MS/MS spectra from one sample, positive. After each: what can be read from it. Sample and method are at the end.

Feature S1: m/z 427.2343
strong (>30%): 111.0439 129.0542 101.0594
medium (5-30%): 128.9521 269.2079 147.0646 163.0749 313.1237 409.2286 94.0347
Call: Fragments with one fitting formula: 111.0439 C6H7O2+, 101.0594 C5H9O2+. No formula scored well. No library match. RT = 10.1 min

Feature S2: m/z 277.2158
strong (>30%): 260.1996 165.1270 [C11H17O+ loss of C7H12O] 151.1114 [C10H15O+ loss of C8H14O] 135.1164 [C10H15+ loss of C8H14O2] 95.0490 [C6H7O+ loss of C12H22O] 249.2205 [C17H29O+ loss of CO] 109.1010 [C8H13+ loss of C10H16O2] 95.0854 [C7H11+ loss of C11H18O2] 194.0725 137.0957 [C9H13O+ loss of C9H16O]
Call: Ion formula C18H29O2+; adduct and structure open. (p = 1.00). RT = 8.2 min

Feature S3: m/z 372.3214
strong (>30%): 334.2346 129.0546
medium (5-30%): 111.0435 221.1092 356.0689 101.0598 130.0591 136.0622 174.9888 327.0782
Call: Fragments with one fitting formula: 129.0546 C6H9O3+, 101.0598 C5H9O2+. No formula scored well. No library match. RT = 7.0 min

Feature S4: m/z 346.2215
strong (>30%): 200.1428 [C14H18N+ loss of C3H14O6] 264.1739 113.0594 [C6H9O2+]
medium (5-30%): 118.0648 254.2472 91.0540 [C7H7+]
weak (<5%): 119.0851
Call: Best ion formula, uncertain: C17H32NO6+. This spectrum alone may not be enough to confirm it. (p = 0.65). RT = 7.4 min

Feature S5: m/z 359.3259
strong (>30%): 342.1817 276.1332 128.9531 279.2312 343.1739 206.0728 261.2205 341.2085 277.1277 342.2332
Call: No formula scored well. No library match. RT = 9.1 min

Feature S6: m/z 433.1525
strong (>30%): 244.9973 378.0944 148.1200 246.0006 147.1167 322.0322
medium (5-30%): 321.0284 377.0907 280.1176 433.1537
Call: Losses from the precursor: C4H8 to 377.0907. Fragments with one fitting formula: 147.1167 C11H15+. No formula scored well. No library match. RT = 9.3 min

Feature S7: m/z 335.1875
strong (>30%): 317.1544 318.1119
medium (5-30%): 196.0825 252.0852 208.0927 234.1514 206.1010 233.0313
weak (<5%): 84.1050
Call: Ion formula C19H28ClN2O+; adduct and structure open. This scan alone may not settle the call. Some main peaks are unassigned, so the spectrum may be mixed. RT = 9.8 min

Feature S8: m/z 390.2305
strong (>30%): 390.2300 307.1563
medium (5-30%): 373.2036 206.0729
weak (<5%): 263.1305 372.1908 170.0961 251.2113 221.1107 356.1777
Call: Losses from the precursor: NH3 to 373.2036. Fragments with one fitting formula: 170.0961 C12H12N+. Tentative formulas, best first: C19H36NO5S+, score 0.15; C22H33ClN3O+, score 0.13. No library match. RT = 7.1 min

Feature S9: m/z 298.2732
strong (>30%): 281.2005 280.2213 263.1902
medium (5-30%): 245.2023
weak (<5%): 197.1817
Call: Best ion formula, uncertain: C18H36NO2+. This scan alone may not settle the call. Some main peaks are unassigned, so the spectrum may be mixed. RT = 9.0 min

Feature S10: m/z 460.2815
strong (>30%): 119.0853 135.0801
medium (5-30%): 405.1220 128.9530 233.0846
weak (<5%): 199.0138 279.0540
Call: Fragments with one fitting formula: 135.0801 C9H11O+, 119.0853 C9H11+. No formula scored well. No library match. RT = 9.7 min

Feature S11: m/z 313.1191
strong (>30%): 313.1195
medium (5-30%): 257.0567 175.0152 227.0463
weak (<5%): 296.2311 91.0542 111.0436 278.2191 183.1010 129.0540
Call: Losses from the precursor: C4H8 to 257.0567. Tentative formulas, best first: C15H22O5P+, score 0.53; C16H22ClO4+, score 0.09. The first would be C15H21O5P as [M+H]+. Under C15H22O5P+: fragments: 257.0567 C11H14O5P+, 227.0463 C10H12O4P+, 175.0152 C6H8O4P+, 111.0436 C6H7O2+, 91.0542 C7H7+. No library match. RT = 10.2 min

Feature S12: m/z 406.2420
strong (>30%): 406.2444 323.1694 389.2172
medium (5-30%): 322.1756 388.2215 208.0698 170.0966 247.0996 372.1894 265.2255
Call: Losses from the precursor: NH3 to 389.2172. Fragments with one fitting formula: 170.0966 C12H12N+. No formula scored well. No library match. RT = 7.7 min

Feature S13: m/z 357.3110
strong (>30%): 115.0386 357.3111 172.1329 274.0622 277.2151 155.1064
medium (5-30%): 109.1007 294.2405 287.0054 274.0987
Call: Fragments with one fitting formula: 172.1329 C9H18NO2+, 155.1064 C9H15O2+, 115.0386 C5H7O3+, 109.1007 C8H13+. No formula scored well. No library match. RT = 7.9 min

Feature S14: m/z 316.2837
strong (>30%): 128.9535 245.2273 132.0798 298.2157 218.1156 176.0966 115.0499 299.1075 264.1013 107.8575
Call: Ion formula C18H38NO3+; adduct and structure open. RT = 8.9 min

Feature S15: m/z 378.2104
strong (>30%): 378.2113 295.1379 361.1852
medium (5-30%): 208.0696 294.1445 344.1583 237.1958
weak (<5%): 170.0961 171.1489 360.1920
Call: Losses from the precursor: NH3 to 361.1852. Fragments with one fitting formula: 171.1489 C9H19N2O+, 170.0961 C12H12N+. Tentative formulas, best first: C16H29N5NaO4+, score 0.18. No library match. RT = 6.9 min

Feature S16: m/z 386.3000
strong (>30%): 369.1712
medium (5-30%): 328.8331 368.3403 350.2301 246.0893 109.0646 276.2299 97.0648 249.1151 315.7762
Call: Fragments with one fitting formula: 109.0646 C7H9O+, 97.0648 C6H9O+. No formula scored well. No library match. RT = 7.1 min

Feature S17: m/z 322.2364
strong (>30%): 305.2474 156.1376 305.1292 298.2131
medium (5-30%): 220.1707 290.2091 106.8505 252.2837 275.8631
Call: Ion formula C19H32NO3+; adduct and structure open. RT = 10.4 min

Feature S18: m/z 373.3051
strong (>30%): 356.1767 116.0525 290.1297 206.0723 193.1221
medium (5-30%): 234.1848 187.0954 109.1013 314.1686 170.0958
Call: Fragments with one fitting formula: 170.0958 C12H12N+, 109.1013 C8H13+. No formula scored well. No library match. RT = 8.1 min

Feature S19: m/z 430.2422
strong (>30%): 216.1228 [C10H18NO4+] 430.2422 [C21H36NO8+ (precursor)]
medium (5-30%): 123.1167 [C9H15+] 176.0915 [C7H14NO4+]
weak (<5%): 242.1382 [C12H20NO4+ loss of C9H16O4] 159.0650
Call: Tentatively COC(=O)CCC(=O)OCCN1C(C)(C)CC(OC(=O)CCC(=O)OC)CC1(C)C (C21H35NO8, [M+H]+). (p = 0.69). RT = 7.9 min.
Chance of each structure for C21H35NO8 [M+H]+: COC(=O)CCC(=O)OCCN1C(C)(C)CC(OC(=O)CCC(=O)OC)CC1(C)C, p=0.69; CC1(C)CC(OC(=O)CCCC(=O)O)CC(C)(C)N1CCOC(=O)CCCC(=O)O (in silico), p=0.03; none of these, p=0.28

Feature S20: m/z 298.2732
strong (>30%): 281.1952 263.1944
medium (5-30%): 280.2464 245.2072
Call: Ion formula C18H36NO2+; adduct and structure open. This scan alone may not settle the call. Some main peaks are unassigned, so the spectrum may be mixed. RT = 10.2 min

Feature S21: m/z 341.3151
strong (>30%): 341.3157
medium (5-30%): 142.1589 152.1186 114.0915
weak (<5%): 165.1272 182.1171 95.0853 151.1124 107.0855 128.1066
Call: Fragments with one fitting formula: 142.1589 C9H20N+, 114.0915 C6H12NO+, 107.0855 C8H11+, 95.0853 C7H11+. Tentative formulas, best first: C20H41N2O2+, score 0.35. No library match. RT = 10.4 min

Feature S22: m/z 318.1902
strong (>30%): 113.0595 [C6H9O2+]
medium (5-30%): 301.1453 206.0730 98.9842 297.2699 224.1137
Call: Best ion formula, uncertain: C15H28NO6+. This scan alone may not settle the call. (p = 0.69). RT = 7.4 min

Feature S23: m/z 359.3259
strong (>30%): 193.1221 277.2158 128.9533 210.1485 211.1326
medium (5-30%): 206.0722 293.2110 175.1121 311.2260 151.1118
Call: Fragments with one fitting formula: 151.1118 C10H15O+. No formula scored well. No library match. RT = 7.9 min

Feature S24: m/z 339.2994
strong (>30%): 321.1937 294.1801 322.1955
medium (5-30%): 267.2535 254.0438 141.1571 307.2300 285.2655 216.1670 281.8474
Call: Best ion formula, uncertain: C20H39N2O2+. This scan alone may not settle the call. Some main peaks are unassigned, so the spectrum may be mixed. RT = 10.5 min

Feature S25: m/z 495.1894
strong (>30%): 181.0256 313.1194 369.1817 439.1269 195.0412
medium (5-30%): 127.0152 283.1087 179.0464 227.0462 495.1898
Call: Losses from the precursor: C4H8 to 439.1269. Tentative formulas, best first: C21H37O9P2+, score 0.78. The first would be C21H36O9P2 as [M+H]+. Under C21H37O9P2+: fragment formulas: 439.1269 C17H29O9P2+, 369.1817 C19H30O5P+, 313.1194 C15H22O5P+, 283.1087 C14H20O4P+, 227.0462 C10H12O4P+, 195.0412 C6H12O5P+, 181.0256 C5H10O5P+, 179.0464 C6H12O4P+, 127.0152 C2H8O4P+. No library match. RT = 9.1 min

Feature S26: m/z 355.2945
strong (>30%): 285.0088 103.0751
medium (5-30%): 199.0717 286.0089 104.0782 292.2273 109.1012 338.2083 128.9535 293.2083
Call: Likely siloxane background ion. (p = 0.95). RT = 7.9 min

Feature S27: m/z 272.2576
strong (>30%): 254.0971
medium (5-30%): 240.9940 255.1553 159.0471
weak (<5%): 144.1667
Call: Ion formula C16H34NO2+; adduct and structure open. Some main peaks are unassigned, so the spectrum may be mixed. RT = 9.0 min

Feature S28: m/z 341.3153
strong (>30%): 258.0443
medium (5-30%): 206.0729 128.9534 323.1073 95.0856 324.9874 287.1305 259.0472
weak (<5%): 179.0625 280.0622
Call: Best ion formula, uncertain: C20H41N2O2+. Another ion of the same compound would help confirm this. RT = 9.3 min

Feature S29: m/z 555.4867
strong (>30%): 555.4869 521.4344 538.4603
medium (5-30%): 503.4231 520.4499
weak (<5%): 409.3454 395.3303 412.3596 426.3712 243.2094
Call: Best ion formula, uncertain: C36H63N2O2+. This scan alone may not settle the call. RT = 10.4 min

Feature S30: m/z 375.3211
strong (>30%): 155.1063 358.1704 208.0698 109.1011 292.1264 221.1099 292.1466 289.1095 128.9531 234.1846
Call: Fragments with one fitting formula: 155.1063 C9H15O2+, 109.1011 C8H13+. No formula scored well. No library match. RT = 9.3 min

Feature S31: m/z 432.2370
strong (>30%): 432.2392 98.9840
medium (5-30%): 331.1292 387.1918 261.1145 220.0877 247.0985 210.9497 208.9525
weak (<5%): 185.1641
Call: Best ion formula, uncertain: C24H34NO6+. This scan alone may not settle the call. RT = 8.4 min

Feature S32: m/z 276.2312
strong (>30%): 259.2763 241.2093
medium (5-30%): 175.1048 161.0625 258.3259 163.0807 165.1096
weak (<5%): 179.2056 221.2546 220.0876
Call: Ion formula C18H30NO+; adduct and structure open. This scan alone may not settle the call. Some main peaks are unassigned, so the spectrum may be mixed. RT = 7.1 min

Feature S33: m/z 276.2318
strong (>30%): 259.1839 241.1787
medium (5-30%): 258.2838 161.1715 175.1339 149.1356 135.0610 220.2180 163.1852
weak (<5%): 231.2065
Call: Ion formula C18H30NO+; adduct and structure open. This scan alone may not settle the call. Some main peaks are unassigned, so the spectrum may be mixed. RT = 8.5 min

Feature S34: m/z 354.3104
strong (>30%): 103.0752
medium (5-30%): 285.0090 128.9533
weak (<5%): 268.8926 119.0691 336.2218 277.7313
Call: Likely siloxane background ion. This scan alone may not settle the call. (p = 0.93). RT = 8.9 min

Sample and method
Species: Mus musculus
Instrument: LTQ Orbitrap Velos
Preparation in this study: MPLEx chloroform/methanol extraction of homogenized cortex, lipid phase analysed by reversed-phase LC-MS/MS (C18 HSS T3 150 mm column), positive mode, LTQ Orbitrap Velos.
Sample metadata: strain: C57BL/6J; extract: MPLEx chloroform/methanol, lipid phase; time: 4 days; material: brain cortex; method: LC-MS/MS lipidomics, positive mode, C18 150 mm; treatment: wild-type West Nile virus
Title: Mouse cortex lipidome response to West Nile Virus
Tags: omics, lipidomics, WNV
